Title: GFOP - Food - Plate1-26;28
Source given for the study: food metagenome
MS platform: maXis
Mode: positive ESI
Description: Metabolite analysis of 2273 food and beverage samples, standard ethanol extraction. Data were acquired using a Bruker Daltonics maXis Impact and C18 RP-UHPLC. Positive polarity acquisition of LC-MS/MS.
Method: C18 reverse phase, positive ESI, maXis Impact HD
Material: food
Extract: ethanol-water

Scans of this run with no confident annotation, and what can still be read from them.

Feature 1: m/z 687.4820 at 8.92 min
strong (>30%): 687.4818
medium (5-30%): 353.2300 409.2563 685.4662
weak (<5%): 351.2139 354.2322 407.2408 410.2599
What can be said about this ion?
Ion formula probably C39H68NaO8+.

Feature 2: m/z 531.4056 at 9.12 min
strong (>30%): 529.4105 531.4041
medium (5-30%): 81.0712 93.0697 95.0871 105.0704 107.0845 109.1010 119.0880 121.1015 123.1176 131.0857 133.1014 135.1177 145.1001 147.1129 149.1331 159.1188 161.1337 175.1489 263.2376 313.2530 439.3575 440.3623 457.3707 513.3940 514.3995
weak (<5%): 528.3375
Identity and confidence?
Neutral losses: H2O to 513.3940. Low-mass fragments fit 149.1331 C11H17+, 147.1129 C6H15N2O2+, 133.1014 C10H13+, 131.0857 C10H11+, 121.1015 C9H13+, 109.1010 C8H13+, 105.0704 C8H9+, 93.0697 C7H9+.

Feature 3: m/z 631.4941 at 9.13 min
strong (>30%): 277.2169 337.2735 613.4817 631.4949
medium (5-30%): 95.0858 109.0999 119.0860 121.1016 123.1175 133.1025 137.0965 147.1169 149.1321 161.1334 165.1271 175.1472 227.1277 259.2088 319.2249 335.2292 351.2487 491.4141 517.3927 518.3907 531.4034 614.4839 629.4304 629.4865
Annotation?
Ion formula probably C39H67O6+.
Peak assignments: 95.0858 C7H11+ | 119.0860 C9H11+ | 121.1016 C9H13+ | 123.1175 C9H15+ | 137.0965 C9H13O+ | 147.1169 C11H15+ | 149.1321 C11H17+ | 161.1334 C12H17+ | 165.1271 C11H17O+ | 175.1472 C13H19+ | 227.1277 C12H19O4+ | 277.2169 C18H29O2+ | 337.2735 C21H37O3+ | 531.4034 C33H55O5+ | 613.4817 C39H65O5+ loss of H2O | 631.4949 precursor

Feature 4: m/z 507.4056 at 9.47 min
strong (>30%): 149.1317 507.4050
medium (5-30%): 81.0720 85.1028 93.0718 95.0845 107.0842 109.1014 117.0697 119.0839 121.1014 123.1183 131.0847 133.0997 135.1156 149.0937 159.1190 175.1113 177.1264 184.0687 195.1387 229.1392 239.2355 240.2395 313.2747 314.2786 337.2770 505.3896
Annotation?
Low-mass fragments fit 121.1014 C9H13+, 117.0697 C9H9+, 109.1014 C8H13+.

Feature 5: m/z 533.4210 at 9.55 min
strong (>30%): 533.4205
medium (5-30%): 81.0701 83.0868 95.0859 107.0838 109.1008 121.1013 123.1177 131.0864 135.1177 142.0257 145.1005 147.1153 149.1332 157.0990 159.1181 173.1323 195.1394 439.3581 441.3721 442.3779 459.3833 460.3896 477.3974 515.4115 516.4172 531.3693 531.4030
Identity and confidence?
Low-mass fragments fit 173.1323 C13H17+, 145.1005 C11H13+, 121.1013 C9H13+, 109.1008 C8H13+, 95.0859 C7H11+, 81.0701 C6H9+.

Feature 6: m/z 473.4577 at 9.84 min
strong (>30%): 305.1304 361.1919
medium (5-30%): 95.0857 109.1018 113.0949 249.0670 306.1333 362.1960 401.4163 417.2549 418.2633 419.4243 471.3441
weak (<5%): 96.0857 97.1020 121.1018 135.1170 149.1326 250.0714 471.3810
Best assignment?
Low-mass fragments fit 109.1018 C8H13+, 95.0857 C7H11+.

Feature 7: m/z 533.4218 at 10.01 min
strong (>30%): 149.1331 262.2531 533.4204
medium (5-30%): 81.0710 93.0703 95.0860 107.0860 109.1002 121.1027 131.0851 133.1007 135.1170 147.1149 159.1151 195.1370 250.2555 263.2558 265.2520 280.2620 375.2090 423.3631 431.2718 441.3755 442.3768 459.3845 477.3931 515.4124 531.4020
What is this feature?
Low-mass fragments fit 135.1170 C10H15+, 133.1007 C10H13+, 131.0851 C10H11+, 107.0860 C8H11+, 95.0860 C7H11+, 93.0703 C7H9+.

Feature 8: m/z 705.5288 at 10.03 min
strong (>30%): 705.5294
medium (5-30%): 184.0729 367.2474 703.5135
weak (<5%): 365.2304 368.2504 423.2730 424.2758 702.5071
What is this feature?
Ion formula probably C40H74NaO8+.

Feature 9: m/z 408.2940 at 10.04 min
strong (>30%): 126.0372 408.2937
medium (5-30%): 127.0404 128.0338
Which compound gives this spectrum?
Ion C24H42NO2S+, likely [M+H]+ of C24H41NO2S; structure open.
Peak assignments: 126.0372 C6H8NS+ | 408.2937 precursor

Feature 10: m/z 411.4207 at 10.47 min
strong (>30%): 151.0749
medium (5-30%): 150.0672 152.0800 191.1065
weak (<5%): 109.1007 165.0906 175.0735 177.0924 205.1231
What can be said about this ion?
Ion formula probably C27H55O2+. This spectrum alone may not be enough to confirm it.

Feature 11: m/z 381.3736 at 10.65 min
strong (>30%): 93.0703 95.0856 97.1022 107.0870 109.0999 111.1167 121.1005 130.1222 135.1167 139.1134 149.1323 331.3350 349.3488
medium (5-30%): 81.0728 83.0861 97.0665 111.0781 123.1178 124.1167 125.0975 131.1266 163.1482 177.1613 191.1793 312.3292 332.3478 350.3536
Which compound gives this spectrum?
Low-mass fragments fit 163.1482 C12H19+, 149.1323 C11H17+, 135.1167 C10H15+, 121.1005 C9H13+, 111.1167 C8H15+, 95.0856 C7H11+, 93.0703 C7H9+, 83.0861 C6H11+.

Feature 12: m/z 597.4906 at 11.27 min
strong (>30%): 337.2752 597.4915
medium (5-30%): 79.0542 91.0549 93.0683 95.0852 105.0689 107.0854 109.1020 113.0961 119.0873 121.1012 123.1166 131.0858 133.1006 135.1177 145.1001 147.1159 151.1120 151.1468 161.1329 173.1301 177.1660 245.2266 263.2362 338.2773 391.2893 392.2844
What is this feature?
Low-mass fragments fit 161.1329 C12H17+, 151.1120 C10H15O+, 133.1006 C10H13+, 131.0858 C10H11+, 123.1166 C9H15+, 121.1012 C9H13+, 113.0961 C7H13O+, 107.0854 C8H11+, 95.0852 C7H11+, 91.0549 C7H7+, 79.0542 C6H7+.

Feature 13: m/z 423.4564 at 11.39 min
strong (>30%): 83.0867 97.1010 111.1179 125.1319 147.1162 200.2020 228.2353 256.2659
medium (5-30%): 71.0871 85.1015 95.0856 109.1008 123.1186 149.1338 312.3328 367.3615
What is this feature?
Ion formula probably C29H59O+.

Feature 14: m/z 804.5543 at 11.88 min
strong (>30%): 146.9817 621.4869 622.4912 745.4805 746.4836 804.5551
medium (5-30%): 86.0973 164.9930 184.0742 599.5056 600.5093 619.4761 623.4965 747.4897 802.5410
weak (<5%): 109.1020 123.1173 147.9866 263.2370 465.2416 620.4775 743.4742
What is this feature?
A weak lead: PC 36:4, C44H80NO8P, [M+Na]+.
Peak assignments: 86.0973 C5H12N+ | 123.1173 C9H15+ | 146.9817 C2H5NaO4P+ | 164.9930 C2H7NaO5P+ | 263.2370 C18H31O+ | 465.2416 C25H38O6P+ | 745.4805 C41H71NaO8P+ loss of C3H9N | 804.5551 precursor

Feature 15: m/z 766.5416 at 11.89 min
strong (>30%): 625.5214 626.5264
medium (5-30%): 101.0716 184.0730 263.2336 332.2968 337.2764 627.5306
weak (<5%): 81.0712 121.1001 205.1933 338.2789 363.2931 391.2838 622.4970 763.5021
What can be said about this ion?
Ion formula probably C43H77NO8P+. Likely class: Glycerophospholipids.
Peak assignments: 184.0730 C5H15NO4P+ | 337.2764 C24H35N+• | 622.4970 C37H69NO4P+ | 625.5214 C41H69O4+ | 626.5264 C37H73NO4P+

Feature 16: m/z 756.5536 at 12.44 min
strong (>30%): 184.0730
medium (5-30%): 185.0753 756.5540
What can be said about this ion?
Likely the lipid PC 34:3 (C42H78NO8P, [M+H]+).
Peak assignments: 184.0730 C5H15NO4P+ | 756.5540 precursor

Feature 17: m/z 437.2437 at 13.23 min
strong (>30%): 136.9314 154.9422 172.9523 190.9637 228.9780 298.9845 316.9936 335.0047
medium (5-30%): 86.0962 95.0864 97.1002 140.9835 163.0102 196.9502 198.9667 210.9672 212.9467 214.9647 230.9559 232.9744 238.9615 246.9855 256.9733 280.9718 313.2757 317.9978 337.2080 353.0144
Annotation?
Low-mass fragments fit 86.0962 C5H12N+.
